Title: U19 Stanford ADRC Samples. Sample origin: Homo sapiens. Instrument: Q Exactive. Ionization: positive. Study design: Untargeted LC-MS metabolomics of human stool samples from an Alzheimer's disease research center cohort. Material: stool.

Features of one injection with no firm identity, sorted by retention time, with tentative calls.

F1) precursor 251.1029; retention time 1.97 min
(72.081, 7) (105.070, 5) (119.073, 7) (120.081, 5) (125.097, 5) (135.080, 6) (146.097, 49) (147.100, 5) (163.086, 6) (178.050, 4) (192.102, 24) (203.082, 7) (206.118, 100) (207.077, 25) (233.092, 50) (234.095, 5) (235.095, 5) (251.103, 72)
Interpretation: Ion formula C12H15N2O4+; adduct and structure open.
Peak formulas, by exact mass: 72.081 C4H10N+; 105.070 C8H9+; 120.081 C8H10N+; 125.097 C8H13O+; 135.080 C9H11O+; 146.097 C10H12N+; 163.086 C9H11N2O+ (C3H4O3 lost); 178.050 C9H8NO3+ (C3H7NO lost); 192.102 C11H14NO2+ (CHNO2 lost); 203.082 C11H11N2O2+ (CH4O2 lost); 207.077 C10H11N2O3+ (C2H4O lost); 233.092 C12H13N2O3+ (H2O lost); 251.103 C12H15N2O4+ (precursor)

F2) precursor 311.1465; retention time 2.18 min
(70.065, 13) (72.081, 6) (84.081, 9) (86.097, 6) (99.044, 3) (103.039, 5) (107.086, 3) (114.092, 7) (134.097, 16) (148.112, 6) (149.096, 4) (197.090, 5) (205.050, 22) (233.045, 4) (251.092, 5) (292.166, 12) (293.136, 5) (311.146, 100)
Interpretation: Precursor loses H2O to 293.136. Small ions: 149.096 C10H13O+, 148.112 C10H14N+, 134.097 C9H12N+, 114.092 C6H12NO+, 107.086 C8H11+, 103.039 C4H7O3+, 99.044 C5H7O2+, 86.097 C5H12N+, 84.081 C5H10N+, 72.081 C4H10N+, 70.065 C4H8N+. Possible markers: 86.097 (leucine or isoleucine immonium), 84.081 (lysine or pipecolate immonium), 70.065 (proline immonium).

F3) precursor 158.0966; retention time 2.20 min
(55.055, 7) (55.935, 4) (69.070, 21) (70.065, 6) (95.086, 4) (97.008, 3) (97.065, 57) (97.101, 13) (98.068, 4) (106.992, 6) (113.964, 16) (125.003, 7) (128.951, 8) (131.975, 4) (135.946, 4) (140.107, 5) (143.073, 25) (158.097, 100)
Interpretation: Ion formula C11H12N+; adduct and structure open. This scan alone may not settle the call.

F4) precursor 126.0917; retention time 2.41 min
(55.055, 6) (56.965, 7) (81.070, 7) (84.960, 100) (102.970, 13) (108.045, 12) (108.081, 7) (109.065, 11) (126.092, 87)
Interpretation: Ion formula C7H12NO+; adduct and structure open. Much of the strong signal is not assigned to this ion.

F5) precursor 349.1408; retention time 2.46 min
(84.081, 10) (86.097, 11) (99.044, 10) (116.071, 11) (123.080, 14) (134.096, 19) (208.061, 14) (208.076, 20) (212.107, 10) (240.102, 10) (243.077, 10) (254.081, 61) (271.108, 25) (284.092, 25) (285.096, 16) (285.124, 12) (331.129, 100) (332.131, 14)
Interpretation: Tentative formulas, best first: C17H21N2O6+, score 0.35. Precursor loses CH2O2 + H2O to 285.124. Small ions: 134.096 C9H12N+, 116.071 C5H10NO2+, 99.044 C5H7O2+, 86.097 C5H12N+, 84.081 C5H10N+.

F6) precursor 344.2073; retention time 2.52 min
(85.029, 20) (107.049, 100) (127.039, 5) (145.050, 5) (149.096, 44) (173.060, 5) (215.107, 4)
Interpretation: Ion C17H30NO6+, likely [M+NH4]+ of C17H26O6; structure open.
Peak formulas, by exact mass: 85.029 C4H5O2+; 107.049 C7H7O+; 127.039 C6H7O3+; 145.050 C6H9O4+; 149.096 C10H13O+; 173.060 C11H9O2+; 215.107 C14H15O2+
Candidates for C17H26O6 [M+NH4]+, with the chance of each: 2-(hydroxymethyl)-6-(4-pentylphenoxy)oxane-3,4,5-triol, CCCCCc1ccc(OC2OC(CO)C(O)C(O)C2O)cc1 28%; CC(C)CCc1ccc(OC2OC(CO)C(O)C(O)C2O)cc1 (in silico) 8%; CC(C)(C)Cc1ccc(OC2OC(CO)C(O)C(O)C2O)cc1 6%; none of these 58%

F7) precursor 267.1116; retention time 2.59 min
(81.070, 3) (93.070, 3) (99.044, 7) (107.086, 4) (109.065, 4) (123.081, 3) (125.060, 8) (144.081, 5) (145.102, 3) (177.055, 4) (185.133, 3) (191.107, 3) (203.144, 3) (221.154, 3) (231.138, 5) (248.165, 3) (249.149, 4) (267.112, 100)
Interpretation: Small ions: 145.102 C11H13+, 144.081 C10H10N+, 125.060 C7H9O2+, 123.081 C8H11O+, 109.065 C7H9O+, 107.086 C8H11+, 99.044 C5H7O2+, 93.070 C7H9+, 81.070 C6H9+.

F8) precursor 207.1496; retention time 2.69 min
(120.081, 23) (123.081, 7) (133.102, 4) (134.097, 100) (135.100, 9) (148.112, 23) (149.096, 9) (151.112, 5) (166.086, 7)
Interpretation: Ion C12H19N2O+, likely [M+H]+ of C12H18N2O; structure open.
Peak formulas, by exact mass: 120.081 C8H10N+ (C4H9NO lost); 123.081 C8H11O+ (C4H8N2 lost); 133.102 C10H13+ (C2H6N2O lost); 134.097 C9H12N+ (C3H7NO lost); 148.112 C10H14N+ (C2H5NO lost); 149.096 C10H13O+ (C2H6N2 lost); 151.112 C10H15O+ (C2H4N2 lost)

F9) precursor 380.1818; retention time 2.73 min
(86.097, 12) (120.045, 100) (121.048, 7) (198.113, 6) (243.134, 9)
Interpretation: Best ion formula, uncertain: C18H26N3O6+.
Peak formulas, by exact mass: 86.097 C5H12N+; 120.045 C7H6NO+; 198.113 C10H16NO3+; 243.134 C11H19N2O4+

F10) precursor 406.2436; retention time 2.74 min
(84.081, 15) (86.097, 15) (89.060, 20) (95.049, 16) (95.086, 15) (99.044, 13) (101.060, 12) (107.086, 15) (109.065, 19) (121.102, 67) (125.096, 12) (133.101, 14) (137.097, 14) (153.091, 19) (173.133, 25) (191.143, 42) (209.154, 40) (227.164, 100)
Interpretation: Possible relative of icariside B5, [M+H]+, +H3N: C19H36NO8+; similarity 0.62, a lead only. Tentative formulas, best first: C19H36NO8+, score 0.88. If C19H36NO8+: main product ions: 227.164 C13H23O3+, 209.154 C13H21O2+, 191.143 C13H19O+, 173.133 C13H17+, 153.091 C9H13O2+, 137.097 C9H13O+, 133.101 C10H13+, 125.096 C8H13O+, 121.102 C9H13+, 109.065 C7H9O+, 107.086 C8H11+, 101.060 C5H9O2+, 99.044 C5H7O2+, 95.086 C7H11+, 95.049 C6H7O+, 89.060 C4H9O2+.

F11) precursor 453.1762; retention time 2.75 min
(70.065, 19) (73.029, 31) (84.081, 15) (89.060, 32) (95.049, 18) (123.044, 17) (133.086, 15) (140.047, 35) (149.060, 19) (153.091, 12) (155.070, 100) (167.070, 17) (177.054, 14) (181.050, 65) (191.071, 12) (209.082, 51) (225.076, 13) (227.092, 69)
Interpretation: The ion at 227.092 would be the monomer if this is a proton-bound dimer. Small ions: 155.070 C8H11O3+, 153.091 C9H13O2+, 133.086 C6H13O3+, 123.044 C7H7O2+, 95.049 C6H7O+, 89.060 C4H9O2+, 84.081 C5H10N+, 73.029 C3H5O2+, 70.065 C4H8N+. Possible markers: 133.086 (polyethylene glycol unit), 89.060 (polyethylene glycol unit), 70.065 (proline immonium).

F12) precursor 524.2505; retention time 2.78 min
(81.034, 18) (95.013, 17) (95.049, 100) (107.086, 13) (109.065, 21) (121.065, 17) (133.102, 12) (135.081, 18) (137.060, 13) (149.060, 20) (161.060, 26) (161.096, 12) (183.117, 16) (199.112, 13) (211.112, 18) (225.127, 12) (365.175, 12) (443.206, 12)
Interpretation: Best ion formula, uncertain: C26H38NO10+.
Peak formulas, by exact mass: 81.034 C5H5O+; 95.013 C5H3O2+; 95.049 C6H7O+; 107.086 C8H11+; 109.065 C7H9O+; 121.065 C8H9O+; 133.102 C10H13+; 135.081 C9H11O+; 137.060 C8H9O2+; 149.060 C9H9O2+; 161.060 C10H9O2+; 161.096 C11H13O+; 183.117 C14H15+; 199.112 C14H15O+; 211.112 C15H15O+; 225.127 C16H17O+; 365.175 C23H25O4+; 443.206 C25H31O7+ (CH7NO3 lost)

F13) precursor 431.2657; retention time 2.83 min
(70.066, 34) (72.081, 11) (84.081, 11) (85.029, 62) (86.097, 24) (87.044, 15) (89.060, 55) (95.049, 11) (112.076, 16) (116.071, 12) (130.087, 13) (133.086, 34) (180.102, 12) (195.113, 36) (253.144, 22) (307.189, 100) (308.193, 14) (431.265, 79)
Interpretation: Best ion formula, uncertain: C23H35N4O4+.
Peak formulas, by exact mass: 70.066 C4H8N+; 72.081 C4H10N+; 84.081 C5H10N+; 85.029 C4H5O2+; 86.097 C5H12N+; 87.044 C4H7O2+; 95.049 C6H7O+; 112.076 C6H10NO+; 116.071 C5H10NO2+; 130.087 C6H12NO2+; 180.102 C10H14NO2+; 195.113 C10H15N2O2+; 253.144 C14H21O4+; 307.189 C16H25N3O3+•; 431.265 C23H35N4O4+ (precursor)

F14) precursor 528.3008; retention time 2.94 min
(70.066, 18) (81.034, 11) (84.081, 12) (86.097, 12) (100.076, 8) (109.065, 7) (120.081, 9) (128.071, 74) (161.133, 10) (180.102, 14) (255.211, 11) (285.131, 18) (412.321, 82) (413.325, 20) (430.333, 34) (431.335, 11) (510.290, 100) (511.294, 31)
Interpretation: Best ion formula, uncertain: C27H46NO7S+.
Peak formulas, by exact mass: 70.066 C4H8N+; 81.034 C5H5O+; 84.081 C5H10N+; 86.097 C5H12N+; 100.076 C5H10NO+; 109.065 C7H9O+; 120.081 C8H10N+; 128.071 C6H10NO2+; 161.133 C12H17+; 180.102 C10H14NO2+; 255.211 C19H27+; 285.131 C18H21OS+; 430.333 C27H44NO3+ (H2O4S lost); 510.290 C27H44NO6S+ (H2O lost)

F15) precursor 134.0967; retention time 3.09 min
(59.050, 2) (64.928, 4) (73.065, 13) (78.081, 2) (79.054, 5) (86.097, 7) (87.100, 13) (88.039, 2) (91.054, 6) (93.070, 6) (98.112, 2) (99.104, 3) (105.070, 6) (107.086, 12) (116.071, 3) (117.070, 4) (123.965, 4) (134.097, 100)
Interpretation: Ion formula C9H12N+; adduct and structure open.

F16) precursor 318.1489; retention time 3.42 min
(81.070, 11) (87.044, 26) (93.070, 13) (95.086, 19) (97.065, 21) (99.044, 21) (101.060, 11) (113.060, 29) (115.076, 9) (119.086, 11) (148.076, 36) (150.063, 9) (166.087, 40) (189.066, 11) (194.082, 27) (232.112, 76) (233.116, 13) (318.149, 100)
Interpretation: Tentative formulas, best first: C21H20NO2+, score 0.48; C13H24N3O4S+, score 0.33. Small ions: 119.086 C9H11+, 115.076 C6H11O2+, 113.060 C6H9O2+, 101.060 C5H9O2+, 99.044 C5H7O2+, 97.065 C6H9O+, 95.086 C7H11+, 93.070 C7H9+, 87.044 C4H7O2+, 81.070 C6H9+.

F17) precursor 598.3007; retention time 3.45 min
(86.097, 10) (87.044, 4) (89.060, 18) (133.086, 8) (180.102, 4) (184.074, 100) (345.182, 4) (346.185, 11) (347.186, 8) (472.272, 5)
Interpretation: Small ions: 133.086 C6H13O3+, 89.060 C4H9O2+, 86.097 C5H12N+. Possible markers: 89.060 (polyethylene glycol unit).

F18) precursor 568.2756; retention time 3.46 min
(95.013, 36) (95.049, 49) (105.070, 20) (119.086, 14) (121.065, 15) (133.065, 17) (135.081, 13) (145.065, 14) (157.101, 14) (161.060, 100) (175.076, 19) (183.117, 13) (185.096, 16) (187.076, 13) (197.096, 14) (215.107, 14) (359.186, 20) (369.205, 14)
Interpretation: Ion C28H42NO11+, likely [M+NH4]+ of C28H38O11; structure open.
Peak formulas, by exact mass: 95.013 C5H3O2+; 95.049 C6H7O+; 105.070 C8H9+; 119.086 C9H11+; 121.065 C8H9O+; 133.065 C9H9O+; 135.081 C9H11O+; 145.065 C10H9O+; 157.101 C12H13+; 161.060 C10H9O2+; 175.076 C11H11O2+; 183.117 C14H15+; 185.096 C13H13O+; 187.076 C12H11O2+; 197.096 C14H13O+; 215.107 C14H15O2+; 359.186 C21H27O5+

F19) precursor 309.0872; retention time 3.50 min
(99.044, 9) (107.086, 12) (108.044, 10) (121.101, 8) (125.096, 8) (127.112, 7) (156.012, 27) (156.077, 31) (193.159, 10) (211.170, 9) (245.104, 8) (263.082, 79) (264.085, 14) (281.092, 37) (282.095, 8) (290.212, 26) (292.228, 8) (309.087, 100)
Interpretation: Ion C17H13N2O4+, likely [M+H]+ of C17H12N2O4; structure open.

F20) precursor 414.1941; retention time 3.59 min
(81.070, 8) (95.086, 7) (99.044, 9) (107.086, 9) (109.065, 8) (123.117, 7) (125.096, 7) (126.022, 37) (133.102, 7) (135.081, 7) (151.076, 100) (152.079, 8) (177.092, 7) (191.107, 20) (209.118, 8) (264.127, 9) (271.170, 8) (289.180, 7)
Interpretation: Ion C20H32NO6S+, likely [M+H]+ of C20H31NO6S; structure open.
Peak formulas, by exact mass: 81.070 C6H9+; 95.086 C7H11+; 99.044 C5H7O2+; 107.086 C8H11+; 109.065 C7H9O+; 123.117 C9H15+; 125.096 C8H13O+; 126.022 C2H8NO3S+; 133.102 C10H13+; 135.081 C9H11O+; 151.076 C9H11O2+; 177.092 C11H13O2+; 191.107 C12H15O2+; 209.118 C12H17O3+; 264.127 C11H22NO4S+; 271.170 C18H23O2+; 289.180 C18H25O3+
Candidates for C20H31NO6S [M+H]+, with the chance of each: Cc1c(O)cc2c(c1C)OC(C)(CCCC(C)C(=O)NCCS(=O)(=O)O)CC2 (in silico) 19%; none of these 81%

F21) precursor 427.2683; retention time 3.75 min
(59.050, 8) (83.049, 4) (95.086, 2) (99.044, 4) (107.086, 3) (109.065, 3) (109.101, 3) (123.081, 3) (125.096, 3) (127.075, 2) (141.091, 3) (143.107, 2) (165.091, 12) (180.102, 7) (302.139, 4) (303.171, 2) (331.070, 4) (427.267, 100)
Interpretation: Small ions: 143.107 C8H15O2+, 141.091 C8H13O2+, 127.075 C7H11O2+, 125.096 C8H13O+, 123.081 C8H11O+, 109.101 C8H13+, 109.065 C7H9O+, 107.086 C8H11+, 99.044 C5H7O2+, 95.086 C7H11+, 83.049 C5H7O+, 59.050 C3H7O+.

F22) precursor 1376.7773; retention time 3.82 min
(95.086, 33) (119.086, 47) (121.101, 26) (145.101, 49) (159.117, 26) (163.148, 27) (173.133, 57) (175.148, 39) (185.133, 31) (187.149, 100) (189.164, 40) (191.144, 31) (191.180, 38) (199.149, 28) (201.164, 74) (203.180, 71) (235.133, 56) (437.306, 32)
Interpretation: [M+NH4]+ of C72H110O24; a weak lead is Coreanoside F1, CC1CCC2(C(=O)OC3OC(CO)C(O)C(O)C3O)CCC3(C)C(=CCC4C5(C)CC(O)C(O)C(C)(C(=O)OC6C(O)CC7(C)C(CCC8(C)C7CC=C7C9C(C(=O)OC%10OC(CO)C(O)C(O)C%10O)(CCC(C)C9(C)O)CCC78C)C6(CO)C(=O)O)C5CCC43C)C2C1(C)O or something close to it. Likely class: Prenol lipids.
Peak formulas, by exact mass: 95.086 C7H11+; 119.086 C9H11+; 121.101 C9H13+; 145.101 C11H13+; 159.117 C12H15+; 163.148 C12H19+; 173.133 C13H17+; 175.148 C13H19+; 185.133 C14H17+; 187.149 C14H19+; 189.164 C14H21+; 191.144 C13H19O+; 191.180 C14H23+; 199.149 C15H19+; 201.164 C15H21+; 203.180 C15H23+; 235.133 C14H19O3+; 437.306 C29H41O3+
Candidates for C72H110O24 [M+NH4]+, with the chance of each: Coreanoside F1, CC1CCC2(C(=O)OC3OC(CO)C(O)C(O)C3O)CCC3(C)C(=CCC4C5(C)CC(O)C(O)C(C)(C(=O)OC6C(O)CC7(C)C(CCC8(C)C7CC=C7C9C(C(=O)OC%10OC(CO)C(O)C(O)C%10O)(CCC(C)C9(C)O)CCC78C)C6(CO)C(=O)O)C5CCC43C)C2C1(C)O 70%; CC1(C)CCC2(C(=O)OC3OC(CO)C(O)C(O)C3O)CCC3(C)C(=CCC4C5(C)CC(O)C(O)C(C)(C(=O)OC6C(O)CC7(C)C(CCC8(C)C7CC=C7C9C(O)C(C)(C)CCC9(C(=O)OC9OC(CO)C(O)C(O)C9O)CCC78C)C6(CO)C(=O)O)C5CCC43C)C2C1O 8%; none of these 22%

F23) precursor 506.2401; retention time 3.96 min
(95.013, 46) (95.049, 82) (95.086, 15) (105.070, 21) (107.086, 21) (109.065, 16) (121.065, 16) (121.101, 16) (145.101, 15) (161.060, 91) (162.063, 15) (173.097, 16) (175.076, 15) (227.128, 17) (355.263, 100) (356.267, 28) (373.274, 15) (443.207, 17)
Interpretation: Ion C26H36NO9+, likely [M+NH4]+ of C26H32O9; structure open.
Peak formulas, by exact mass: 95.013 C5H3O2+; 95.049 C6H7O+; 95.086 C7H11+; 105.070 C8H9+; 107.086 C8H11+; 109.065 C7H9O+; 121.065 C8H9O+; 121.101 C9H13+; 145.101 C11H13+; 161.060 C10H9O2+; 173.097 C12H13O+; 175.076 C11H11O2+; 227.128 C12H19O4+; 355.263 C24H35O2+; 443.207 C25H31O7+ (CH5NO2 lost)
Candidates for C26H32O9 [M+NH4]+, with the chance of each: CC1(C)OC(=O)CC(O)C2(C)C1CC(=O)C1(C)C2C(O)CC2(C)C(c3ccoc3)OC(=O)C3OC321 42%; isolimonoic acid, CC1(C)OCC2(C(O)CC(=O)O)C1CC(=O)C1(C)C2CCC2(C)C(c3ccoc3)OC(=O)C3OC321 6%; none of these 52%

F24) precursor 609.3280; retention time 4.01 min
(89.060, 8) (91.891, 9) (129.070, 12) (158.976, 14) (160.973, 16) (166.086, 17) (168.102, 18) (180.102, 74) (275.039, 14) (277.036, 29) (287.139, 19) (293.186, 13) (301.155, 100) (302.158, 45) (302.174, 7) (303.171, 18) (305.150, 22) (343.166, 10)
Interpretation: Best ion formula, uncertain: C33H45N4O7+. Likely class: Tetrapyrroles and derivatives.
Peak formulas, by exact mass: 129.070 C10H9+; 166.086 C9H12NO2+; 168.102 C9H14NO2+; 180.102 C10H14NO2+; 287.139 C16H19N2O3+; 293.186 C16H25N2O3+; 301.155 C17H21N2O3+; 303.171 C17H23N2O3+; 305.150 C16H21N2O4+; 343.166 C19H23N2O4+
Candidates for C33H44N4O7 [M+H]+, with the chance of each: C=CC1=C(C)C(Cc2[nH]c(Cc3[nH]c(CC4NC(=O)C(C)C4CCO)c(C)c3CCC(=O)O)c(CCC(=O)O)c2C)NC1=O 19%; CCC1=C(C)C(O)(Cc2[nH]c(Cc3[nH]c(CC4NC(=O)C(C)=C4CC)c(C)c3CCC(=O)O)c(CCC(=O)O)c2C)NC1=O 4%; none of these 77%

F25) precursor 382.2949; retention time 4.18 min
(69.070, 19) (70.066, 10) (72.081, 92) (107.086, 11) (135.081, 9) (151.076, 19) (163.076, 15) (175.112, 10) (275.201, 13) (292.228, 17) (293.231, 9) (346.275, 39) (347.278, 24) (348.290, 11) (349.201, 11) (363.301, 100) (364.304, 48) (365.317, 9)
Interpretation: Best ion formula, uncertain: C22H40NO4+. This scan alone may not settle the call.
Peak formulas, by exact mass: 69.070 C5H9+; 107.086 C8H11+; 135.081 C9H11O+; 151.076 C9H11O2+; 163.076 C10H11O2+; 175.112 C12H15O+; 292.228 C18H30NO2+ (C4H10O2 lost); 346.275 C22H36NO2+ (2 H2O lost)
